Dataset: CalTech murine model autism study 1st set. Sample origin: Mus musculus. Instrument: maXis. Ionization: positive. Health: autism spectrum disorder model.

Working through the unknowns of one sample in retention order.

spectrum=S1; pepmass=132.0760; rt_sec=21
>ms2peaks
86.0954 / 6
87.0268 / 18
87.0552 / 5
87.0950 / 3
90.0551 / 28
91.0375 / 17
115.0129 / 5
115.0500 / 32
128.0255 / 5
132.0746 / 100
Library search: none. No formula scored well. Mass differences fit NH3 to 115.0500, CH3NO to 87.0552. Low-mass fragments fit 91.0375 C3H7O3+, 90.0551 C3H8NO2+, 87.0552 C3H7N2O+.

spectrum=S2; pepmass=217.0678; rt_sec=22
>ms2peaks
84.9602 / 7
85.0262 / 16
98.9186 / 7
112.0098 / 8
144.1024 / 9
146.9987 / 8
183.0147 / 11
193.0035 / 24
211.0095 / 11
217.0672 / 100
Tentative composition C7H14NaO6+. This spectrum alone may not be enough to confirm it.

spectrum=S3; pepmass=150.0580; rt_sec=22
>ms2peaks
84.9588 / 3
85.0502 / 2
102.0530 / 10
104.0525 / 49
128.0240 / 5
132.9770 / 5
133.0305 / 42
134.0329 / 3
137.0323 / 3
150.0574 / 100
[M+H]+ of C5H11NO2S, probably Methionine, CSCCC(N)C(=O)O. Class: Carboxylic acids and derivatives. This scan alone may not settle the call. Confidence 0.85.
Peak formulas, by exact mass: 104.0525 C4H10NS+ loss of CH2O2; 133.0305 C5H9O2S+ loss of NH3; 150.0574 C5H12NO2S+ precursor
Ranked candidates for C5H11NO2S [M+H]+: Methionine, CSCCC(N)C(=O)O 0.85; none of these 0.15
